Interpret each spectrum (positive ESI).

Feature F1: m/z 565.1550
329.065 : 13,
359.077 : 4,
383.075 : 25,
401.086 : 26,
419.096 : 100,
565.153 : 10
Tentatively 6-C-[2-O-rhamnopyranosyl-(1''->2')]-xylopyranosylluteolin, CC1OC(OC2C(c3c(O)cc4oc(-c5ccc(O)c(O)c5)cc(=O)c4c3O)OCC(O)C2O)C(O)C(O)C1O or a related isomer (C26H28O14, [M+H]+). Likely class: Flavonoids. RT 265 s.
Structure candidates for C26H28O14 [M+H]+, most likely first: CC1OC(OC2C(c3c(O)cc4oc(-c5ccc(O)c(O)c5)cc(=O)c4c3O)OC(CO)C2O)C(O)C(O)C1O: 0.06; 6-C-[2-O-rhamnopyranosyl-(1''->2')]-xylopyranosylluteolin, CC1OC(OC2C(c3c(O)cc4oc(-c5ccc(O)c(O)c5)cc(=O)c4c3O)OCC(O)C2O)C(O)C(O)C1O: 0.04; not listed: 0.90
Assigned peaks: 329.065: C17H13O7+; 359.077: C18H15O8+; 383.075: C20H15O8+ (C6H14O6 lost); 401.086: C20H17O9+ (C6H12O5 lost); 419.096: C20H19O10+ (C6H10O4 lost); 565.153: C26H29O14+ (precursor)

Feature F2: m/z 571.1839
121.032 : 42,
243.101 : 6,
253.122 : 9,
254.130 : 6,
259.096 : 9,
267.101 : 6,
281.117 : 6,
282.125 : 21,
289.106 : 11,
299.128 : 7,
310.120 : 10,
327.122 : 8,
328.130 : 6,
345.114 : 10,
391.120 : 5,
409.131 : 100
Precursor loses C6H10O5 to 409.131. Ranked ion formulas (unconfirmed): C26H35O12S+ (95% of fragment height). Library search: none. RT 280 s.

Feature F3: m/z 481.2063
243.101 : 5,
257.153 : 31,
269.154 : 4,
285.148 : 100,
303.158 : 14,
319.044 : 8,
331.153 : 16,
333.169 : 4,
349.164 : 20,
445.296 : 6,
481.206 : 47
Likely formula C24H32O10 ([M+H]+, ion C24H33O10+). RT 265 s.
Structure candidates for C24H32O10 [M+H]+, most likely first: CC(C)c1oc(=O)cc2c1C(OC1OCC(O)C(O)C1O)C1OC(=O)C3(C)CCC(O)C2(C)C13 (in silico): 0.11; not listed: 0.89
Assigned peaks: 243.101: C15H15O3+; 257.153: C17H21O2+; 269.154: C18H21O2+; 285.148: C18H21O3+ (C6H12O7 lost); 303.158: C18H23O4+ (C6H10O6 lost); 331.153: C19H23O5+ (C5H10O5 lost); 333.169: C19H25O5+ (C5H8O5 lost); 349.164: C19H25O6+ (C5H8O4 lost); 481.206: C24H33O10+ (precursor)

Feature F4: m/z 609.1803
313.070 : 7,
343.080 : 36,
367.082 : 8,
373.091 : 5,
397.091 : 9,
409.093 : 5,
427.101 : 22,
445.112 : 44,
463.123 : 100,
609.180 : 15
Tentatively COc1cc(-c2cc(=O)c3c(O)c(C4OC(CO)C(O)C(O)C4OC4OC(C)C(O)C(O)C4O)c(O)cc3o2)ccc1O or a related isomer (C28H32O15, [M+H]+). RT 265 s.
Assigned peaks: 313.070: C17H13O6+; 343.080: C18H15O7+; 367.082: C20H15O7+; 373.091: C19H17O8+; 397.091: C21H17O8+; 427.101: C22H19O9+ (C6H14O6 lost); 445.112: C22H21O10+ (C6H12O5 lost); 463.123: C22H23O11+ (C6H10O4 lost); 609.180: C28H33O15+ (precursor)

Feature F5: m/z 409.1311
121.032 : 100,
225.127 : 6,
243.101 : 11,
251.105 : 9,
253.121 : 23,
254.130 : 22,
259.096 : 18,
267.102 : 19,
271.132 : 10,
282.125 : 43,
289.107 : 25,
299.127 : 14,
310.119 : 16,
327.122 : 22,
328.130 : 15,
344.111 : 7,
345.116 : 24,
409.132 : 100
Likely formula C20H24O7S ([M+H]+, ion C20H25O7S+). RT 281 s.
Structure candidates for C20H24O7S [M+H]+, most likely first: SR-Podolactone D, C[S+]([O-])CC(C)(O)C1OC(=O)C=C2C3(C)CC=CC4(C)C(=O)OC(C43)C3OC231: 0.12; not listed: 0.88
Assigned peaks: 121.032: C4H9O2S+; 225.127: C16H17O+ (C4H8O6S lost); 243.101: C15H15O3+ (C5H10O4S lost); 254.130: C17H18O2+•; 259.096: C15H15O4+ (C5H10O3S lost); 267.102: C17H15O3+ (C3H10O4S lost); 282.125: C18H18O3+•; 289.107: C16H17O5+ (C4H8O2S lost); 310.119: C19H18O4+•; 327.122: C19H19O5+ (CH6O2S lost); 328.130: C19H20O5+•; 345.116: C19H21O4S+ (CH2O2 + H2O lost); 409.132: C20H25O7S+ (precursor)

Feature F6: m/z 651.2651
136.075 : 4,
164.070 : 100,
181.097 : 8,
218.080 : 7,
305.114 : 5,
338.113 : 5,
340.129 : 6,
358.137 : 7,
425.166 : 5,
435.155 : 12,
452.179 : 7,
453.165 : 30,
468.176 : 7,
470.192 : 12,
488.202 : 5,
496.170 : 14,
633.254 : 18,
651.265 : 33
Likely formula C33H38N4O10 ([M+H]+, ion C33H39N4O10+). RT 268 s.
Assigned peaks: 136.075: C8H10NO+; 164.070: C9H10NO2+; 181.097: C9H13N2O2+; 218.080: C12H12NO3+; 305.114: C15H17N2O5+; 338.113: C18H16N3O4+; 340.129: C18H18N3O4+; 425.166: C18H25N4O8+; 435.155: C24H23N2O6+; 453.165: C24H25N2O7+ (C9H14N2O3 lost); 468.176: C24H26N3O7+ (C9H13NO3 lost); 470.192: C24H28N3O7+ (C9H11NO3 lost); 488.202: C24H30N3O8+ (C9H9NO2 lost); 496.170: C25H26N3O8+ (C8H13NO2 lost); 633.254: C33H37N4O9+ (H2O lost); 651.265: C33H39N4O10+ (precursor)

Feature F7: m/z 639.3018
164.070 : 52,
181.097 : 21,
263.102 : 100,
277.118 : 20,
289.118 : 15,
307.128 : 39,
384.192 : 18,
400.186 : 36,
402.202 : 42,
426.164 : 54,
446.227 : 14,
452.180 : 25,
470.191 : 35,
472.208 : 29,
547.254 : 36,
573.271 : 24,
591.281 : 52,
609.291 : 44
Precursor loses CH2O to 609.291. Ranked ion formulas (unconfirmed): C33H43N4O9+ (100% of fragment height). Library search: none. RT 284 s.

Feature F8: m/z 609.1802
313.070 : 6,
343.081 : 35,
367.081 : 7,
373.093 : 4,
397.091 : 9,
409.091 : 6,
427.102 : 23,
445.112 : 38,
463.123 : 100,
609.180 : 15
Tentatively COc1cc(-c2cc(=O)c3c(O)c(C4OC(CO)C(O)C(O)C4OC4OC(C)C(O)C(O)C4O)c(O)cc3o2)ccc1O or a related isomer (C28H32O15, [M+H]+). RT 264 s.
Assigned peaks: 313.070: C17H13O6+; 343.081: C18H15O7+; 367.081: C20H15O7+; 397.091: C21H17O8+; 427.102: C22H19O9+ (C6H14O6 lost); 445.112: C22H21O10+ (C6H12O5 lost); 463.123: C22H23O11+ (C6H10O4 lost); 609.180: C28H33O15+ (precursor)

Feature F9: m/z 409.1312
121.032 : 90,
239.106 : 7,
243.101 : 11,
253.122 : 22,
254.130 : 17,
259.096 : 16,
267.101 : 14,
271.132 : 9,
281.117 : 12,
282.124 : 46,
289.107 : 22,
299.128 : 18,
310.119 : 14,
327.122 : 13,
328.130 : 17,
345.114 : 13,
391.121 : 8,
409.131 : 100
Likely formula C20H24O7S ([M+H]+, ion C20H25O7S+). RT 279 s.
Structure candidates for C20H24O7S [M+H]+, most likely first: SR-Podolactone D, C[S+]([O-])CC(C)(O)C1OC(=O)C=C2C3(C)CC=CC4(C)C(=O)OC(C43)C3OC231: 0.12; not listed: 0.88
Assigned peaks: 121.032: C4H9O2S+; 239.106: C16H15O2+ (C4H10O5S lost); 243.101: C15H15O3+ (C5H10O4S lost); 253.122: C17H17O2+ (C3H8O5S lost); 254.130: C17H18O2+•; 259.096: C15H15O4+ (C5H10O3S lost); 267.101: C17H15O3+ (C3H10O4S lost); 271.132: C17H19O3+ (C3H6O4S lost); 281.117: C18H17O3+ (C2H8O4S lost); 282.124: C18H18O3+•; 289.107: C16H17O5+ (C4H8O2S lost); 299.128: C18H19O4+ (C2H6O3S lost); 310.119: C19H18O4+•; 327.122: C19H19O5+ (CH6O2S lost); 328.130: C19H20O5+•; 391.121: C20H23O6S+ (H2O lost); 409.131: C20H25O7S+ (precursor)

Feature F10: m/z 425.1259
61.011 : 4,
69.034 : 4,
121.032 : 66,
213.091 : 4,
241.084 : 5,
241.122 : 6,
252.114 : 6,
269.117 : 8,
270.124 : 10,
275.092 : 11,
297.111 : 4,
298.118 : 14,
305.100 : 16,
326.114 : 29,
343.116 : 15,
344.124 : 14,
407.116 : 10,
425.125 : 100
Tentatively C[S+]([O-])CC(C)(O)C1OC(=O)C=C2C3(C)C4OC4CC4(C)C(=O)OC(C43)C3OC231 or a related isomer (C20H24O8S, [M+H]+). RT 273 s.
Assigned peaks: 61.011: C2H5S+; 69.034: C4H5O+; 121.032: C4H9O2S+; 213.091: C14H13O2+; 241.122: C16H17O2+ (C4H8O6S lost); 269.117: C17H17O3+ (C3H8O5S lost); 270.124: C17H18O3+•; 326.114: C19H18O5+•; 407.116: C20H23O7S+ (H2O lost); 425.125: C20H25O8S+ (precursor)

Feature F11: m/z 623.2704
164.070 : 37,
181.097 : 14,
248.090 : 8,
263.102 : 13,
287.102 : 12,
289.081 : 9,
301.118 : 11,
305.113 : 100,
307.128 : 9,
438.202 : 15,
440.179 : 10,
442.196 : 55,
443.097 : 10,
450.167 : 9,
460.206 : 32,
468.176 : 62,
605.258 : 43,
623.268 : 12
Likely formula C32H38N4O9 ([M+H]+, ion C32H39N4O9+). RT 267 s.
Assigned peaks: 164.070: C9H10NO2+; 181.097: C9H13N2O2+; 263.102: C13H15N2O4+; 287.102: C15H15N2O4+; 289.081: C14H13N2O5+; 301.118: C16H17N2O4+; 305.113: C15H17N2O5+; 307.128: C15H19N2O5+; 438.202: C24H28N3O5+ (C8H11NO4 lost); 442.196: C20H30N2O9+•; 443.097: C20H17N3O9+•; 450.167: C24H24N3O6+ (C8H15NO3 lost); 468.176: C24H26N3O7+ (C8H13NO2 lost); 623.268: C32H39N4O9+ (precursor)

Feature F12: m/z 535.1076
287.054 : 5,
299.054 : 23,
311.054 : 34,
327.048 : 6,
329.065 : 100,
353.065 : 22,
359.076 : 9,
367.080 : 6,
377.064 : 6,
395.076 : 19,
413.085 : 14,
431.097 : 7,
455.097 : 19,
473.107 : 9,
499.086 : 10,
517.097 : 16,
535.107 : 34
Tentatively O=C(O)CC(=O)OC1C(c2c(O)cc(O)c3c(=O)cc(-c4ccc(O)c(O)c4)oc23)OC(CO)C(O)C1O or a related isomer (C24H22O14, [M+H]+). RT 268 s.
Structure candidates for C24H22O14 [M+H]+, most likely first: O=C(O)CC(=O)OC1C(c2c(O)cc(O)c3c(=O)cc(-c4ccc(O)c(O)c4)oc23)OC(CO)C(O)C1O: 0.35; O=C(O)CC(=O)OCC1OC(c2c(O)cc3oc(-c4ccc(O)c(O)c4)cc(=O)c3c2O)C(O)C(O)C1O: 0.10; O=C(O)CC(=O)OC1C(c2c(O)cc3oc(-c4ccc(O)c(O)c4)cc(=O)c3c2O)OC(CO)C(O)C1O (in silico): 0.03; not listed: 0.52
Assigned peaks: 299.054: C16H11O6+; 311.054: C17H11O6+; 329.065: C17H13O7+; 353.065: C19H13O7+ (C5H10O7 lost); 359.076: C18H15O8+ (C6H8O6 lost); 367.080: C20H15O7+ (C4H8O7 lost); 395.076: C21H15O8+ (C3H8O6 lost); 431.097: C21H19O10+ (C3H4O4 lost); 455.097: C23H19O10+ (CH4O4 lost); 473.107: C23H21O11+ (CH2O3 lost); 499.086: C24H19O12+ (2 H2O lost); 517.097: C24H21O13+ (H2O lost); 535.107: C24H23O14+ (precursor)

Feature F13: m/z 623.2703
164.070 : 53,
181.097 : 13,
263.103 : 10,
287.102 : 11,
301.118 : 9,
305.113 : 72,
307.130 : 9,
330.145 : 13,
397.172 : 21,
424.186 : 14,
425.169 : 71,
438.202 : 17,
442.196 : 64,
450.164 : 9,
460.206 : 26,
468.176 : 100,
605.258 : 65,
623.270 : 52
Likely formula C32H38N4O9 ([M+H]+, ion C32H39N4O9+). RT 268 s.
Assigned peaks: 164.070: C9H10NO2+; 181.097: C9H13N2O2+; 263.103: C13H15N2O4+; 287.102: C15H15N2O4+; 301.118: C16H17N2O4+; 305.113: C15H17N2O5+; 307.130: C15H19N2O5+; 330.145: C17H20N3O4+; 397.172: C17H25N4O7+; 424.186: C23H26N3O5+ (C9H13NO4 lost); 425.169: C23H25N2O6+ (C9H14N2O3 lost); 438.202: C24H28N3O5+ (C8H11NO4 lost); 442.196: C20H30N2O9+•; 468.176: C24H26N3O7+ (C8H13NO2 lost); 605.258: C32H37N4O8+ (H2O lost); 623.270: C32H39N4O9+ (precursor)

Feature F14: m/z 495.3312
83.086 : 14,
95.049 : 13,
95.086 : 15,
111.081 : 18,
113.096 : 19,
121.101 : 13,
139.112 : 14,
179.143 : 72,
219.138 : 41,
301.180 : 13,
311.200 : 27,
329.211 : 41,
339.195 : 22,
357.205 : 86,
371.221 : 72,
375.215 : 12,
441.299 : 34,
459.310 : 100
Tentatively CC(CC(O)C(C)(O)C1CCC2(O)C3=C(CCC12C)C1(C)CC(O)C(O)CC1C(=O)C3)C(C)(C)O (C28H46O7, [M+H]+). Likely class: Steroids and steroid derivatives. RT 278 s.
Structure candidates for C28H46O7 [M+H]+, most likely first: CC(CC(O)C(C)(O)C1CCC2(O)C3=C(CCC12C)C1(C)CC(O)C(O)CC1C(=O)C3)C(C)(C)O: 0.57; Panuosterone, CC(C)C(C)(O)CC(O)C(C)(O)C1CCC2(O)C3=CC(=O)C4CC(O)C(O)CC4(C)C3CCC12C: 0.20; makisterone B, CC(CO)C(C)CC(O)C(C)(O)C1CCC2(O)C3=CC(=O)C4CC(O)C(O)CC4(C)C3CCC12C: 0.09; CC(CO)CC(C)C(O)C(C)(O)C1CCC2(O)C3=CC(=O)C4CC(O)C(O)CC4(C)C3CCC12C: 0.04; not listed: 0.10
Assigned peaks: 83.086: C6H11+; 95.049: C6H7O+; 95.086: C7H11+; 111.081: C7H11O+; 113.096: C7H13O+; 121.101: C9H13+; 139.112: C9H15O+; 179.143: C12H19O+; 219.138: C14H19O2+; 441.299: C28H41O4+ (3 H2O lost); 459.310: C28H43O5+ (2 H2O lost)

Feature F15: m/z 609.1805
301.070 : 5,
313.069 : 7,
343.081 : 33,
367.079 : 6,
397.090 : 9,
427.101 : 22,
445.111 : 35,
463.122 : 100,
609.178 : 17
Tentatively COc1cc(-c2cc(=O)c3c(O)c(C4OC(CO)C(O)C(O)C4OC4OC(C)C(O)C(O)C4O)c(O)cc3o2)ccc1O or a related isomer (C28H32O15, [M+H]+). RT 266 s.
Assigned peaks: 301.070: C16H13O6+; 343.081: C18H15O7+; 427.101: C22H19O9+ (C6H14O6 lost); 463.122: C22H23O11+ (C6H10O4 lost); 609.178: C28H33O15+ (precursor)

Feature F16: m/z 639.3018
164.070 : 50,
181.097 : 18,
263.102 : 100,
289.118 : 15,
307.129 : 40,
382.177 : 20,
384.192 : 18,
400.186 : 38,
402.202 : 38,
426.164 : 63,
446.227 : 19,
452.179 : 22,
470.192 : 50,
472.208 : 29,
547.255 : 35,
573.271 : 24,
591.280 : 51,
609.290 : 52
Ranked ion formulas (unconfirmed): C33H43N4O9+ (100% of fragment height). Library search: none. RT 285 s.

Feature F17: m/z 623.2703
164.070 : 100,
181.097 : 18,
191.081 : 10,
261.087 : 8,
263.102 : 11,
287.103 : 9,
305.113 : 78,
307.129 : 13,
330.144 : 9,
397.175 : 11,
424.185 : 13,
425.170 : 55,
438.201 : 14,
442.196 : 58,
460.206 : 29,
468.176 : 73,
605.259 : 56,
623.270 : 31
Likely formula C32H38N4O9 ([M+H]+, ion C32H39N4O9+). RT 270 s.
Assigned peaks: 164.070: C9H10NO2+; 181.097: C9H13N2O2+; 191.081: C10H11N2O2+; 261.087: C13H13N2O4+; 263.102: C13H15N2O4+; 287.103: C15H15N2O4+; 305.113: C15H17N2O5+; 307.129: C15H19N2O5+; 330.144: C17H20N3O4+; 397.175: C22H25N2O5+; 424.185: C23H26N3O5+ (C9H13NO4 lost); 425.170: C23H25N2O6+ (C9H14N2O3 lost); 438.201: C24H28N3O5+ (C8H11NO4 lost); 442.196: C23H28N3O6+ (C9H11NO3 lost); 460.206: C23H30N3O7+ (C9H9NO2 lost); 468.176: C24H26N3O7+ (C8H13NO2 lost); 605.259: C32H37N4O8+ (H2O lost); 623.270: C32H39N4O9+ (precursor)

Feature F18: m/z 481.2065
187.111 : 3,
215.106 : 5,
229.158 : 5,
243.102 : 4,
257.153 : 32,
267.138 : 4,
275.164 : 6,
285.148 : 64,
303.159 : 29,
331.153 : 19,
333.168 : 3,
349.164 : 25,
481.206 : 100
Likely formula C24H32O10 ([M+H]+, ion C24H33O10+). RT 282 s.
Structure candidates for C24H32O10 [M+H]+, most likely first: CC(C)c1oc(=O)cc2c1C(OC1OCC(O)C(O)C1O)C1OC(=O)C3(C)CCC(O)C2(C)C13 (in silico): 0.11; not listed: 0.89
Assigned peaks: 187.111: C13H15O+; 215.106: C14H15O2+; 229.158: C16H21O+; 243.102: C15H15O3+; 257.153: C17H21O2+; 267.138: C18H19O2+; 275.164: C17H23O3+; 285.148: C18H21O3+ (C6H12O7 lost); 303.159: C18H23O4+ (C6H10O6 lost); 331.153: C19H23O5+ (C5H10O5 lost); 349.164: C19H25O6+ (C5H8O4 lost); 481.206: C24H33O10+ (precursor)

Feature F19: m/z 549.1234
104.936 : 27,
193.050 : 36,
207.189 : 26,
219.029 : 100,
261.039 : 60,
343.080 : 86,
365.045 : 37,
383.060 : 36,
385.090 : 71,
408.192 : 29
Likely formula C25H24O14 ([M+H]+, ion C25H25O14+). RT 268 s.
Assigned peaks: 193.050: C10H9O4+; 219.029: C11H7O5+; 261.039: C13H9O6+; 343.080: C18H15O7+; 383.060: C16H15O11+ (C9H10O3 lost)

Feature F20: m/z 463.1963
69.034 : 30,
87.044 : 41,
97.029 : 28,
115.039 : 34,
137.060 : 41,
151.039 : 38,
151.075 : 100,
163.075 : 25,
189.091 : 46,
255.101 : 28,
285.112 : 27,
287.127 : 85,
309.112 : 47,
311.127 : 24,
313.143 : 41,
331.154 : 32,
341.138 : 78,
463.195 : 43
Best ion formula, uncertain: C24H31O9+. RT 288 s.
Assigned peaks: 69.034: C4H5O+; 87.044: C4H7O2+; 97.029: C5H5O2+; 115.039: C5H7O3+; 137.060: C8H9O2+; 151.039: C8H7O3+; 151.075: C9H11O2+; 163.075: C10H11O2+; 189.091: C12H13O2+; 255.101: C16H15O3+; 285.112: C17H17O4+ (C7H14O5 lost); 287.127: C17H19O4+ (C7H12O5 lost); 311.127: C19H19O4+ (C5H12O5 lost); 313.143: C19H21O4+ (C5H10O5 lost); 331.154: C19H23O5+ (C5H8O4 lost); 341.138: C20H21O5+ (C4H10O4 lost); 463.195: C24H31O9+ (precursor)

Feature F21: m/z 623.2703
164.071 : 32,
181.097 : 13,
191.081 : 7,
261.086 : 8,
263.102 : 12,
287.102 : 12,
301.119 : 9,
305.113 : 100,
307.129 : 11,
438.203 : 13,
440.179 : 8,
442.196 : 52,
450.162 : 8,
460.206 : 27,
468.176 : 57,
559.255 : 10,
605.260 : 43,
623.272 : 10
Likely formula C32H38N4O9 ([M+H]+, ion C32H39N4O9+). RT 279 s.
Assigned peaks: 164.071: C9H10NO2+; 181.097: C9H13N2O2+; 191.081: C10H11N2O2+; 261.086: C13H13N2O4+; 263.102: C13H15N2O4+; 287.102: C15H15N2O4+; 301.119: C16H17N2O4+; 305.113: C15H17N2O5+; 307.129: C15H19N2O5+; 442.196: C23H28N3O6+ (C9H11NO3 lost); 468.176: C24H26N3O7+ (C8H13NO2 lost); 559.255: C31H35N4O6+ (CH2O2 + H2O lost); 605.260: C32H37N4O8+ (H2O lost); 623.272: C32H39N4O9+ (precursor)

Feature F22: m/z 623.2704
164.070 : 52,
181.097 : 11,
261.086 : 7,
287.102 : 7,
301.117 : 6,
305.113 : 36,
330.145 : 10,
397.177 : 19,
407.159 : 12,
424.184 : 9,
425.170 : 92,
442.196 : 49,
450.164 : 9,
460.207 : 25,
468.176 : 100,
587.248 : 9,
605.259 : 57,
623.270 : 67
Likely formula C32H38N4O9 ([M+H]+, ion C32H39N4O9+). RT 269 s.
Assigned peaks: 164.070: C9H10NO2+; 181.097: C9H13N2O2+; 261.086: C13H13N2O4+; 287.102: C15H15N2O4+; 305.113: C15H17N2O5+; 330.145: C17H20N3O4+; 397.177: C22H25N2O5+; 407.159: C23H23N2O5+; 425.170: C23H25N2O6+ (C9H14N2O3 lost); 442.196: C23H28N3O6+ (C9H11NO3 lost); 460.207: C23H30N3O7+ (C9H9NO2 lost); 468.176: C24H26N3O7+ (C8H13NO2 lost); 605.259: C32H37N4O8+ (H2O lost); 623.270: C32H39N4O9+ (precursor)

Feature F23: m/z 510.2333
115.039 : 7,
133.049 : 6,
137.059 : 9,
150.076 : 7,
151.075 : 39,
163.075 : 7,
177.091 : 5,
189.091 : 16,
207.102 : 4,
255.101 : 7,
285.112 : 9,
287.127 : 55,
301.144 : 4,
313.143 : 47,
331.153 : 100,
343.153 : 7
Tentatively COc1cc(C2Oc3c(OC)cc(CCCO)cc3C2COC2OCC(O)C(O)C2O)ccc1O or a related isomer (C25H32O10, [M+NH4]+). Likely class: 2-arylbenzofuran flavonoids. RT 287 s.
Structure candidates for C25H32O10 [M+NH4]+, most likely first: COc1cc(C2Oc3c(OC)cc(CCCO)cc3C2COC2OCC(O)C(O)C2O)ccc1O: 0.09; COc1cc(C2Oc3c(OC)cc(CCCO)cc3C2COC2OC(CO)C(O)C2O)ccc1O: 0.03; not listed: 0.88
Assigned peaks: 115.039: C5H7O3+; 133.049: C5H9O4+; 137.059: C8H9O2+; 150.076: C5H12NO4+; 151.075: C9H11O2+; 163.075: C10H11O2+; 177.091: C11H13O2+; 189.091: C12H13O2+; 207.102: C12H15O3+; 255.101: C16H15O3+; 285.112: C17H17O4+; 287.127: C17H19O4+; 301.144: C18H21O4+; 313.143: C19H21O4+ (C6H15NO6 lost); 331.153: C19H23O5+ (C6H13NO5 lost); 343.153: C20H23O5+ (C5H13NO5 lost)

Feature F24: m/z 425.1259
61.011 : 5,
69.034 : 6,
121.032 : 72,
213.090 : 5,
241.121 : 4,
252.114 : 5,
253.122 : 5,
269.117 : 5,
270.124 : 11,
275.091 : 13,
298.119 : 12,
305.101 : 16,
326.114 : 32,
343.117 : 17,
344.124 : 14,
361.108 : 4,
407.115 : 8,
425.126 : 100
Tentatively C[S+]([O-])CC(C)(O)C1OC(=O)C=C2C3(C)C4OC4CC4(C)C(=O)OC(C43)C3OC231 or a related isomer (C20H24O8S, [M+H]+). Likely class: Naphthopyrans. RT 272 s.
Assigned peaks: 61.011: C2H5S+; 69.034: C4H5O+; 121.032: C4H9O2S+; 213.090: C14H13O2+; 253.122: C17H17O2+ (C3H8O6S lost); 269.117: C17H17O3+ (C3H8O5S lost); 270.124: C17H18O3+•; 275.091: C15H15O5+ (C5H10O3S lost); 298.119: C18H18O4+•; 305.101: C16H17O6+ (C4H8O2S lost); 326.114: C19H18O5+•; 343.117: C19H19O6+ (CH6O2S lost); 344.124: C19H20O6+•; 407.115: C20H23O7S+ (H2O lost); 425.126: C20H25O8S+ (precursor)

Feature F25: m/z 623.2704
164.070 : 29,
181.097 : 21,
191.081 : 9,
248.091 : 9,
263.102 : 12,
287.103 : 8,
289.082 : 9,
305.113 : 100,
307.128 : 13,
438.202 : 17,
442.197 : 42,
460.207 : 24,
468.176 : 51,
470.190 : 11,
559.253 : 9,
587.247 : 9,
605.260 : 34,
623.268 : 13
Likely formula C32H38N4O9 ([M+H]+, ion C32H39N4O9+). RT 277 s.
Assigned peaks: 164.070: C9H10NO2+; 181.097: C9H13N2O2+; 191.081: C10H11N2O2+; 248.091: C13H14NO4+; 263.102: C13H15N2O4+; 287.103: C15H15N2O4+; 289.082: C14H13N2O5+; 305.113: C15H17N2O5+; 307.128: C15H19N2O5+; 438.202: C24H28N3O5+ (C8H11NO4 lost); 442.197: C23H28N3O6+ (C9H11NO3 lost); 460.207: C23H30N3O7+ (C9H9NO2 lost); 468.176: C24H26N3O7+ (C8H13NO2 lost); 605.260: C32H37N4O8+ (H2O lost); 623.268: C32H39N4O9+ (precursor)

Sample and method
Organism: Podocarpus macrophyllus
MS platform: Orbitrap Fusion
Sample: setting: botanical garden, adult live plants; material: flower
Title: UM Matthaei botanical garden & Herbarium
Tags: Plant peptides
